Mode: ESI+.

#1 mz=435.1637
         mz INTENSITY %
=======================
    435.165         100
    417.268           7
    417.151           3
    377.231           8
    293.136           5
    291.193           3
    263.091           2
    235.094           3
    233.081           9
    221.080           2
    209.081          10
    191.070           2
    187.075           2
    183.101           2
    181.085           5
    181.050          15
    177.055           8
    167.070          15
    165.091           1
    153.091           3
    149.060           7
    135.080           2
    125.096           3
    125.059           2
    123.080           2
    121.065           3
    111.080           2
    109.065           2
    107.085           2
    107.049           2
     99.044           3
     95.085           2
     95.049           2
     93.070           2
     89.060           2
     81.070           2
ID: By mass alone: 135.080 C9H11O+, 125.096 C8H13O+, 125.059 C7H9O2+, 123.080 C8H11O+, 121.065 C8H9O+, 111.080 C7H11O+, 109.065 C7H9O+, 107.085 C8H11+, 107.049 C7H7O+, 99.044 C5H7O2+, 95.085 C7H11+, 95.049 C6H7O+, 93.070 C7H9+, 89.060 C4H9O2+, 81.070 C6H9+. Candidate ion formulas, none certain: C20H28NaO9+ (score 0.15, explains 88%). RT 4.7 min.

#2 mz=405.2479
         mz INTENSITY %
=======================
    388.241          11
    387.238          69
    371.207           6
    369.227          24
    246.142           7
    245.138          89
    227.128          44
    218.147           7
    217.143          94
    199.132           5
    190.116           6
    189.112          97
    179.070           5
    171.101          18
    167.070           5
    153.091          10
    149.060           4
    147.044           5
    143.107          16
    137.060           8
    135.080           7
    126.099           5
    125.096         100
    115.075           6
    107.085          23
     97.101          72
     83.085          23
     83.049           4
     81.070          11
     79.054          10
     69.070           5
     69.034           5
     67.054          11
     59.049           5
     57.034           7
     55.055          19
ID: Tentative composition C20H37O8+. RT 4.6 min.
Peaks: 387.238: C20H35O7+ loss of H2O | 371.207: C19H31O7+ loss of CH6O | 369.227: C20H33O6+ loss of 2 H2O | 245.138: C12H21O5+ | 227.128: C12H19O4+ | 217.143: C11H21O4+ | 199.132: C11H19O3+ | 189.112: C9H17O4+ | 179.070: C10H11O3+ | 171.101: C9H15O3+ | 167.070: C9H11O3+ | 153.091: C9H13O2+ | 147.044: C9H7O2+ | 143.107: C8H15O2+ | 137.060: C8H9O2+ | 135.080: C9H11O+ | 125.096: C8H13O+ | 115.075: C6H11O2+ | 107.085: C8H11+ | 97.101: C7H13+ | 83.085: C6H11+ | 81.070: C6H9+ | 79.054: C6H7+ | 69.070: C5H9+ | 69.034: C4H5O+ | 67.054: C5H7+ | 59.049: C3H7O+ | 57.034: C3H5O+ | 55.055: C4H7+

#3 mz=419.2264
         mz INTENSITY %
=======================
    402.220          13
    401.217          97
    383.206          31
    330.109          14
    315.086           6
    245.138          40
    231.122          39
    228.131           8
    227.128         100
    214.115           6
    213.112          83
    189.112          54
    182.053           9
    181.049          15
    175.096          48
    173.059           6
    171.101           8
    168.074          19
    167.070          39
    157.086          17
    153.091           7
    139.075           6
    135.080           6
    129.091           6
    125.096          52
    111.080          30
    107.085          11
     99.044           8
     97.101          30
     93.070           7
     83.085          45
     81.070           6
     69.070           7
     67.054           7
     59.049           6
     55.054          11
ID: Tentative composition C20H35O9+. RT 4.6 min.
Peaks: 401.217: C20H33O8+ loss of H2O | 383.206: C20H31O7+ loss of 2 H2O | 245.138: C12H21O5+ | 231.122: C11H19O5+ | 227.128: C12H19O4+ | 213.112: C11H17O4+ | 189.112: C9H17O4+ | 181.049: C9H9O4+ | 175.096: C8H15O4+ | 173.059: C11H9O2+ | 171.101: C9H15O3+ | 167.070: C9H11O3+ | 157.086: C8H13O3+ | 153.091: C9H13O2+ | 139.075: C8H11O2+ | 135.080: C9H11O+ | 129.091: C7H13O2+ | 125.096: C8H13O+ | 111.080: C7H11O+ | 107.085: C8H11+ | 99.044: C5H7O2+ | 97.101: C7H13+ | 93.070: C7H9+ | 83.085: C6H11+ | 81.070: C6H9+ | 69.070: C5H9+ | 67.054: C5H7+ | 59.049: C3H7O+ | 55.054: C4H7+

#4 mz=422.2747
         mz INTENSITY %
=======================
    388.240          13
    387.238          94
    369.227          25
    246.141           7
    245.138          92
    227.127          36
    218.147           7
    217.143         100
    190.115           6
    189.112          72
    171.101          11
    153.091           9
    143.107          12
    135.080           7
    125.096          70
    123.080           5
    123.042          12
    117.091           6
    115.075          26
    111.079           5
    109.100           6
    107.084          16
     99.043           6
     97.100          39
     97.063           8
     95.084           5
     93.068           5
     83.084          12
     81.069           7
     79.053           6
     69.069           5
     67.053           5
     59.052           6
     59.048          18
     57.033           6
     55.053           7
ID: Tentative composition C20H40NO8+. RT 4.6 min.
Peaks: 387.238: C20H35O7+ loss of H2O + NH3 | 369.227: C20H33O6+ loss of 2 H2O + NH3 | 245.138: C12H21O5+ | 227.127: C12H19O4+ | 217.143: C11H21O4+ | 189.112: C9H17O4+ | 171.101: C9H15O3+ | 153.091: C9H13O2+ | 143.107: C8H15O2+ | 135.080: C9H11O+ | 125.096: C8H13O+ | 123.080: C8H11O+ | 117.091: C6H13O2+ | 115.075: C6H11O2+ | 59.048: C3H7O+ | 57.033: C3H5O+ | 55.053: C4H7+

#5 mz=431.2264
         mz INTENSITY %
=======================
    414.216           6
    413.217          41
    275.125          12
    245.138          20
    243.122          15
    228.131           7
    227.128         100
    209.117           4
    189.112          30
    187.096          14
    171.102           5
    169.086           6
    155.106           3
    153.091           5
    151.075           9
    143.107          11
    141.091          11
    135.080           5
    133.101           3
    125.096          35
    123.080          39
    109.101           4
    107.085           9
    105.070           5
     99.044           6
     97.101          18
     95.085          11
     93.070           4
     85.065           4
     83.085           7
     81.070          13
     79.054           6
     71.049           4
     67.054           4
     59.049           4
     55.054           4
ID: Tentative composition C21H35O9+. RT 4.6 min.
Peaks: 413.217: C21H33O8+ loss of H2O | 245.138: C12H21O5+ | 243.122: C12H19O5+ | 227.128: C12H19O4+ | 209.117: C12H17O3+ | 189.112: C9H17O4+ | 187.096: C9H15O4+ | 171.102: C9H15O3+ | 169.086: C9H13O3+ | 153.091: C9H13O2+ | 151.075: C9H11O2+ | 143.107: C8H15O2+ | 141.091: C8H13O2+ | 135.080: C9H11O+ | 125.096: C8H13O+ | 123.080: C8H11O+ | 107.085: C8H11+ | 105.070: C8H9+ | 99.044: C5H7O2+ | 97.101: C7H13+ | 95.085: C7H11+ | 83.085: C6H11+ | 81.070: C6H9+ | 79.054: C6H7+ | 71.049: C4H7O+ | 59.049: C3H7O+

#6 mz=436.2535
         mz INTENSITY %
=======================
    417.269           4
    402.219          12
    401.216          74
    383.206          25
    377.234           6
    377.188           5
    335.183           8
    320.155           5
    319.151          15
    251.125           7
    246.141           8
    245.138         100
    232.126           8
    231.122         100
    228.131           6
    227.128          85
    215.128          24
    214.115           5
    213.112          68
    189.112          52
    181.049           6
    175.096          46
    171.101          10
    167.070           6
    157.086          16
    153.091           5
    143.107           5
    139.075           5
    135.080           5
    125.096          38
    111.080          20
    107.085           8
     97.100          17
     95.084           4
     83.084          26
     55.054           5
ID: Tentative composition C20H38NO9+. RT 4.5 min.
Peaks: 401.216: C20H33O8+ loss of H2O + NH3 | 383.206: C20H31O7+ loss of 2 H2O + NH3 | 245.138: C12H21O5+ | 231.122: C11H19O5+ | 227.128: C12H19O4+ | 215.128: C11H19O4+ | 213.112: C11H17O4+ | 189.112: C9H17O4+ | 181.049: C9H9O4+ | 175.096: C8H15O4+ | 171.101: C9H15O3+ | 167.070: C9H11O3+ | 157.086: C8H13O3+ | 153.091: C9H13O2+ | 143.107: C8H15O2+ | 139.075: C8H11O2+ | 135.080: C9H11O+ | 125.096: C8H13O+ | 111.080: C7H11O+ | 107.085: C8H11+ | 55.054: C4H7+

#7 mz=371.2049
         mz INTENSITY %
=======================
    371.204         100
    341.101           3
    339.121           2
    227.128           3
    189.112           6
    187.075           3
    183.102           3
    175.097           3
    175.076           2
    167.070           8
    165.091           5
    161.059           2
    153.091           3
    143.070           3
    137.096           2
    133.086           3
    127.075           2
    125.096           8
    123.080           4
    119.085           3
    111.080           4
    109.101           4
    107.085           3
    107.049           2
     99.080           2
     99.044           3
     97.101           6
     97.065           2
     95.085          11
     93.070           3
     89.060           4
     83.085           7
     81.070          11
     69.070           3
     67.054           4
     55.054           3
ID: By mass alone: 167.070 C9H11O3+, 153.091 C9H13O2+, 143.070 C7H11O3+, 137.096 C9H13O+, 133.086 C6H13O3+, 127.075 C7H11O2+, 125.096 C8H13O+, 123.080 C8H11O+, 119.085 C9H11+, 111.080 C7H11O+, 109.101 C8H13+, 107.085 C8H11+, 107.049 C7H7O+, 99.080 C6H11O+, 99.044 C5H7O2+, 97.101 C7H13+, 97.065 C6H9O+, 95.085 C7H11+, 93.070 C7H9+, 89.060 C4H9O2+, 83.085 C6H11+, 81.070 C6H9+, 69.070 C5H9+, 67.054 C5H7+, 55.054 C4H7+. Candidate ion formulas, none certain: C19H31O7+ (score 0.34, explains 96%). RT 4.6 min.

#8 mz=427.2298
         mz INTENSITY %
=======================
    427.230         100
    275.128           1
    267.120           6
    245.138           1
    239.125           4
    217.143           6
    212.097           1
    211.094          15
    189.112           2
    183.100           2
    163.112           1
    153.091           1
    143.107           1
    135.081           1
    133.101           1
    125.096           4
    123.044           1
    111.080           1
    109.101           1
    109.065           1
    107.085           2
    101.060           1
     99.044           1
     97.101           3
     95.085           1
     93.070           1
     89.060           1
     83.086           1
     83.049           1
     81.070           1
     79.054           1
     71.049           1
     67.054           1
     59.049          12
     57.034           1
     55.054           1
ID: Tentative composition C20H36NaO8+. RT 4.6 min.
Peaks: 427.230: C20H36NaO8+ precursor | 267.120: C12H20NaO5+ | 245.138: C12H21O5+ | 239.125: C11H20NaO4+ | 217.143: C11H21O4+ | 211.094: C9H16NaO4+ | 189.112: C9H17O4+ | 183.100: C8H16NaO3+ | 163.112: C11H15O+ | 153.091: C9H13O2+ | 143.107: C8H15O2+ | 135.081: C9H11O+ | 133.101: C10H13+ | 125.096: C8H13O+ | 123.044: C7H7O2+ | 111.080: C7H11O+ | 109.101: C8H13+ | 109.065: C7H9O+ | 107.085: C8H11+ | 101.060: C5H9O2+ | 99.044: C5H7O2+ | 97.101: C7H13+ | 95.085: C7H11+ | 93.070: C7H9+ | 89.060: C4H9O2+ | 83.086: C6H11+ | 83.049: C5H7O+ | 81.070: C6H9+ | 79.054: C6H7+ | 71.049: C4H7O+ | 67.054: C5H7+ | 59.049: C3H7O+ | 57.034: C3H5O+ | 55.054: C4H7+

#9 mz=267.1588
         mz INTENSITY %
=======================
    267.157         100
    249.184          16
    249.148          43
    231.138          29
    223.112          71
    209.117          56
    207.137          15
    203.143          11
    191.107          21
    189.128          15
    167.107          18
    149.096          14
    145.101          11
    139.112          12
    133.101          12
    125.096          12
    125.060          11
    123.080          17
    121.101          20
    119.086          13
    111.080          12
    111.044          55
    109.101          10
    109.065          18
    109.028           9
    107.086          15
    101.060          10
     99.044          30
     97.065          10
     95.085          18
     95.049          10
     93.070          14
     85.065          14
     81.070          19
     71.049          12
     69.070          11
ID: Mass differences fit H2O to 249.148, 2 H2O to 231.138, C2H4O2 to 207.137, C6H10O4 to 121.101. By mass alone: 167.107 C10H15O2+, 149.096 C10H13O+, 145.101 C11H13+, 139.112 C9H15O+, 133.101 C10H13+, 125.096 C8H13O+, 125.060 C7H9O2+, 123.080 C8H11O+, 121.101 C9H13+, 119.086 C9H11+, 111.080 C7H11O+, 111.044 C6H7O2+, 109.101 C8H13+, 109.065 C7H9O+, 109.028 C6H5O2+, 107.086 C8H11+, 101.060 C5H9O2+, 99.044 C5H7O2+, 97.065 C6H9O+, 95.085 C7H11+, 95.049 C6H7O+, 93.070 C7H9+, 85.065 C5H9O+, 81.070 C6H9+, 71.049 C4H7O+, 69.070 C5H9+. RT 4.7 min.

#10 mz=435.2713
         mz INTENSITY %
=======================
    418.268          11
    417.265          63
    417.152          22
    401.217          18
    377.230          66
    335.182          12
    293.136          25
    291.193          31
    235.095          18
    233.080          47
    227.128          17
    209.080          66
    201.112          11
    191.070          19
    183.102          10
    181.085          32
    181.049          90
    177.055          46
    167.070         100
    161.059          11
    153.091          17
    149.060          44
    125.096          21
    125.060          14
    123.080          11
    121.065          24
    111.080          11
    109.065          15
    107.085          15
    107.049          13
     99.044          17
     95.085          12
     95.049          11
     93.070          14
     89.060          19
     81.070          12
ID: By mass alone: 153.091 C9H13O2+, 125.096 C8H13O+, 125.060 C7H9O2+, 123.080 C8H11O+, 121.065 C8H9O+, 111.080 C7H11O+, 109.065 C7H9O+, 107.085 C8H11+, 107.049 C7H7O+, 99.044 C5H7O2+, 95.085 C7H11+, 95.049 C6H7O+, 93.070 C7H9+, 89.060 C4H9O2+, 81.070 C6H9+. Candidate ion formulas, none certain: C23H40NaO6+ (score 0.10, explains 82%). RT 4.7 min.

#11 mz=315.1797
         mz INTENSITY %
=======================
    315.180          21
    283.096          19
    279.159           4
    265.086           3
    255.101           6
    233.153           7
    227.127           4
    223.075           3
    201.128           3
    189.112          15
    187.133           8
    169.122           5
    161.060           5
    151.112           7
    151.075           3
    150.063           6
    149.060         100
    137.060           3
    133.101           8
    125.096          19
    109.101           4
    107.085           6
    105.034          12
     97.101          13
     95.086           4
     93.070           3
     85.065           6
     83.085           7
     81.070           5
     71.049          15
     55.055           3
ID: Tentative composition C16H27O6+. This scan alone may not settle the call. RT 4.7 min.
Peaks: 315.180: C16H27O6+ precursor | 233.153: C15H21O2+ loss of CH6O4 | 189.112: C9H17O4+ | 187.133: C10H19O3+ | 169.122: C10H17O2+ | 161.060: C10H9O2+ | 151.112: C10H15O+ | 149.060: C9H9O2+ | 133.101: C10H13+ | 125.096: C8H13O+ | 109.101: C8H13+ | 107.085: C8H11+ | 105.034: C7H5O+ | 97.101: C7H13+ | 95.086: C7H11+ | 85.065: C5H9O+ | 83.085: C6H11+ | 81.070: C6H9+ | 71.049: C4H7O+

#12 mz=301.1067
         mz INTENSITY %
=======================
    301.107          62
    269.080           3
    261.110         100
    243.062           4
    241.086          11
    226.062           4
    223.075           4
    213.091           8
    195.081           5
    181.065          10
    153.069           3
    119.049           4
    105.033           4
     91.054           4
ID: The ion is C17H17O5+. RT 4.6 min.

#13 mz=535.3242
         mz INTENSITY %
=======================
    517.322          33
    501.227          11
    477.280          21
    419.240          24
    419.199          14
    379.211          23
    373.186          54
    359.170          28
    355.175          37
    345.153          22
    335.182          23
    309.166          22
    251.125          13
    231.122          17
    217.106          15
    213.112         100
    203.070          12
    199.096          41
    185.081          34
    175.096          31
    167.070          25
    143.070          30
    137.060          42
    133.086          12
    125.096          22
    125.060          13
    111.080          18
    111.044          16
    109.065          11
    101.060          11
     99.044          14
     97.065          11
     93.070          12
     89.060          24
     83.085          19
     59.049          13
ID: By mass alone: 143.070 C7H11O3+, 133.086 C6H13O3+, 125.096 C8H13O+, 125.060 C7H9O2+, 111.080 C7H11O+, 111.044 C6H7O2+, 109.065 C7H9O+, 101.060 C5H9O2+, 99.044 C5H7O2+, 97.065 C6H9O+, 93.070 C7H9+, 89.060 C4H9O2+, 83.085 C6H11+, 59.049 C3H7O+. Candidate ion formulas, none certain: C28H48NaO8+ (score 0.28, explains 91%). RT 4.6 min.

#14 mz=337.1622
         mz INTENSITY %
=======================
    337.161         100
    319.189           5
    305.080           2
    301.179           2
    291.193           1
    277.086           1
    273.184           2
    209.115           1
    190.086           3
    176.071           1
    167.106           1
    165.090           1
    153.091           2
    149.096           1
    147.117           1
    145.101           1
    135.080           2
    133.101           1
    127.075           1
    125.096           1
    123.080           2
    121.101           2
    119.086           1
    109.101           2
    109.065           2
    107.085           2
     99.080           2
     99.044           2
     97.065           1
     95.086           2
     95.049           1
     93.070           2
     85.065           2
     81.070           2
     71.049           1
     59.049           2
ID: Likely formula C16H26O6 ([M+Na]+, ion C16H26NaO6+). This scan alone may not settle the call. RT 4.7 min.
Peaks: 337.161: C16H26NaO6+ precursor | 209.115: C10H18NaO3+ | 167.106: C10H15O2+ | 165.090: C10H13O2+ | 153.091: C9H13O2+ | 149.096: C10H13O+ | 147.117: C11H15+ | 145.101: C11H13+ | 135.080: C9H11O+ | 133.101: C10H13+ | 127.075: C7H11O2+ | 125.096: C8H13O+ | 123.080: C8H11O+ | 121.101: C9H13+ | 119.086: C9H11+ | 109.101: C8H13+ | 109.065: C7H9O+ | 107.085: C8H11+ | 99.080: C6H11O+ | 99.044: C5H7O2+ | 97.065: C6H9O+ | 95.086: C7H11+ | 95.049: C6H7O+ | 93.070: C7H9+ | 85.065: C5H9O+ | 81.070: C6H9+ | 71.049: C4H7O+ | 59.049: C3H7O+

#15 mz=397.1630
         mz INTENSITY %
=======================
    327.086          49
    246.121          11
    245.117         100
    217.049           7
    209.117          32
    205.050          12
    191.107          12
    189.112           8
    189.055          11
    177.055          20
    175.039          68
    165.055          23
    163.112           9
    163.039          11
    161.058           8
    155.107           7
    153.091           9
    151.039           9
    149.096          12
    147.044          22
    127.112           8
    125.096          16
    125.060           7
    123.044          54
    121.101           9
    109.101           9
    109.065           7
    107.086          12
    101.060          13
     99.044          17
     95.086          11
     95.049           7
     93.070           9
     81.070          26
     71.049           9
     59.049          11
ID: By mass alone: 163.112 C11H15O+, 155.107 C9H15O2+, 153.091 C9H13O2+, 149.096 C10H13O+, 127.112 C8H15O+, 125.096 C8H13O+, 125.060 C7H9O2+, 123.044 C7H7O2+, 121.101 C9H13+, 109.101 C8H13+, 109.065 C7H9O+, 107.086 C8H11+, 101.060 C5H9O2+, 99.044 C5H7O2+, 95.086 C7H11+, 95.049 C6H7O+, 93.070 C7H9+, 81.070 C6H9+, 71.049 C4H7O+, 59.049 C3H7O+. Candidate ion formulas, none certain: C23H25O6+ (score 0.30, explains 97%). RT 4.7 min.

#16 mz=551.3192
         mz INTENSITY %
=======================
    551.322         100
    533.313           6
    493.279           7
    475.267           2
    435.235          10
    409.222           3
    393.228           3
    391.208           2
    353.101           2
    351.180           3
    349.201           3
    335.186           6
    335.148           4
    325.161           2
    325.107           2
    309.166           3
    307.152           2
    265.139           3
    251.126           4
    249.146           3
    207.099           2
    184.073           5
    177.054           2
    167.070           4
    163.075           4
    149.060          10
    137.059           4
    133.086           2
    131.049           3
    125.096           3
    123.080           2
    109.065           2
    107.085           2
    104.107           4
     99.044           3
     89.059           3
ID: By mass alone: 133.086 C6H13O3+, 125.096 C8H13O+, 123.080 C8H11O+, 109.065 C7H9O+, 107.085 C8H11+, 104.107 C5H14NO+, 99.044 C5H7O2+, 89.059 C4H9O2+. RT 4.6 min.

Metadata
Source given for the study: built environment
MS platform: Q Exactive
Preparation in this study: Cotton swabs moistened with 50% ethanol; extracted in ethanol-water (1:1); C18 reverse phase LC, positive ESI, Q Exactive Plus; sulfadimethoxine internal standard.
Extract: 50% ethanol
Material: metal surface swab
Method: C18 positive ESI Q Exactive Plus
Surface location: flag
Setting: office building
Project: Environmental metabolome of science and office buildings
Keywords: built environment
